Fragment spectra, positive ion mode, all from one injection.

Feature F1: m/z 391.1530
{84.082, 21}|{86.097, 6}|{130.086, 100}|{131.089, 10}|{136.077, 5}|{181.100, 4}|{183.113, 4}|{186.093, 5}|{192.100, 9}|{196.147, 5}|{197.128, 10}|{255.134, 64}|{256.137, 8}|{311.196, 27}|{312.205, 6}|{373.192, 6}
Precursor loses SO3 to 311.196. Low-mass fragments fit 130.086 C6H12NO2+, 86.097 C5H12N+. Formula: undetermined. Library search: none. It comes off at 2.4 min.

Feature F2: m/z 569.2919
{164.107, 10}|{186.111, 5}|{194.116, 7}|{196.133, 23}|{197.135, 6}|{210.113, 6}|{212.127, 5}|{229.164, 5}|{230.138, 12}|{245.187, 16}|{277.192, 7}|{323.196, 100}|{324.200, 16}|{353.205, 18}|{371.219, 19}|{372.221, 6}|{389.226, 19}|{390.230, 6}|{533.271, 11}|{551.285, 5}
Precursor loses 2 H2O to 533.271. Low-mass fragments fit 164.107 C10H14NO+. Formula: undetermined. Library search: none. It comes off at 2.4 min.

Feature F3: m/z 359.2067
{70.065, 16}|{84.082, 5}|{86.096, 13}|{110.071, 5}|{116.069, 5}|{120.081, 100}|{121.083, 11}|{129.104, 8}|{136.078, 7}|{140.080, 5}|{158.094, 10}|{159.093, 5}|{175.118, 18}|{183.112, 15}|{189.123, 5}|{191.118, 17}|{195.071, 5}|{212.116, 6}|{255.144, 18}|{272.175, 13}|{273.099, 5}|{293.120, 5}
Low-mass fragments fit 120.081 C8H10N+, 86.096 C5H12N+, 70.065 C4H8N+. Formula: undetermined. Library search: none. It comes off at 2.9 min.

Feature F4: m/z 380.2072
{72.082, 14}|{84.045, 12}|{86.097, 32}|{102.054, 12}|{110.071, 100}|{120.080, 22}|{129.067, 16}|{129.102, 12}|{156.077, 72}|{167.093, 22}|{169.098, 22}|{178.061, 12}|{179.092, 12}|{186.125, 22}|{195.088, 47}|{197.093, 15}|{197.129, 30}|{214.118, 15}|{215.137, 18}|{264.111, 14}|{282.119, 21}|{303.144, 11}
Best ion formula, uncertain: C20H30NO6+. It comes off at 3.0 min.

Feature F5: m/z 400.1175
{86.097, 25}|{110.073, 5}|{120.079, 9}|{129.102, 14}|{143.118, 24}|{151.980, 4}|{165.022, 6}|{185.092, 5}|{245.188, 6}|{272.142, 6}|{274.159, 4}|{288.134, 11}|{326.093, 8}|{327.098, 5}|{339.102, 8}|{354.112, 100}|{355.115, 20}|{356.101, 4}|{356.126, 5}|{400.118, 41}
Precursor loses CH2O2 to 354.112. Candidate ion formulas, none certain: C16H22N3O7S+ (57% of fragment height). If right, neutral C16H21N3O7S, [M+H]+. Assuming C16H22N3O7S+: peaks explained: 354.112 C15H20N3O5S+, 288.134 C15H18N3O3+, 185.092 C8H13N2O3+, 165.022 C5H9O4S+, 143.118 C7H15N2O+, 129.102 C6H13N2O+, 86.097 C5H12N+. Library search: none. It comes off at 3.4 min.

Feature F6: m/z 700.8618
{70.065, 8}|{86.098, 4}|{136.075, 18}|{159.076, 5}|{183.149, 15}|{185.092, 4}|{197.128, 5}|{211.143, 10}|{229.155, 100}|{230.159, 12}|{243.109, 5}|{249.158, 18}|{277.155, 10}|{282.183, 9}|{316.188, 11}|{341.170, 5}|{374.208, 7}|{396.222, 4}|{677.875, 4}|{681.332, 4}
Low-mass fragments fit 136.075 C8H10NO+, 70.065 C4H8N+. Formula: undetermined. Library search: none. It comes off at 3.5 min.

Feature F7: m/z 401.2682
{95.085, 6} C7H11+|{135.107, 6}|{145.104, 6}|{151.076, 100} C9H11O2+|{152.075, 6}|{177.092, 14}|{191.107, 50} C12H15O2+|{192.111, 5}|{203.105, 6}|{205.123, 15}|{283.262, 13}|{339.220, 9}
Tentatively 11'-carboxy-gamma-tocotrienol, CC(=CCCC1(C)CCc2cc(O)c(C)c(C)c2O1)CCC=C(C)CCC(=O)O (C25H36O4, [M+H]+). Confidence 0.51. It comes off at 7.1 min.
Possible structures for C25H36O4 [M+H]+ (probability): 51% 11'-carboxy-gamma-tocotrienol, CC(=CCCC1(C)CCc2cc(O)c(C)c(C)c2O1)CCC=C(C)CCC(=O)O | 49% not listed

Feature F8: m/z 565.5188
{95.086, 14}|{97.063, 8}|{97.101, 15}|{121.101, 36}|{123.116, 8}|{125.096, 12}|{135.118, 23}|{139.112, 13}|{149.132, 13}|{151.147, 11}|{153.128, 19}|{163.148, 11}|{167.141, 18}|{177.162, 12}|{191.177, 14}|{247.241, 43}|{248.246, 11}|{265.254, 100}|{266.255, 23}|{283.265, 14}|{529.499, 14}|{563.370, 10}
Composition C36H69O4+; not identified further. It comes off at 8.6 min.

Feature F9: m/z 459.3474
{107.087, 6}|{149.096, 10} C10H13O+|{163.112, 4} C11H15O+|{165.091, 100} C10H13O2+|{166.093, 7}|{177.092, 11} C11H13O2+|{191.104, 11}|{205.120, 11}|{441.333, 5}
Likely formula C29H46O4 ([M+H]+, ion C29H47O4+). Likely class: Prenol lipids. Confidence 0.85. It comes off at 8.7 min.

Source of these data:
Sample origin: Mus musculus
Acquired on: impact
Study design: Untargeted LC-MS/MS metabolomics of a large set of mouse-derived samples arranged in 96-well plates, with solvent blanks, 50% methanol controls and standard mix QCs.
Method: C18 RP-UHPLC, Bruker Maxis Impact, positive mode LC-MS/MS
Keywords: GNPS, Metabolomics, mus musculus
Accession: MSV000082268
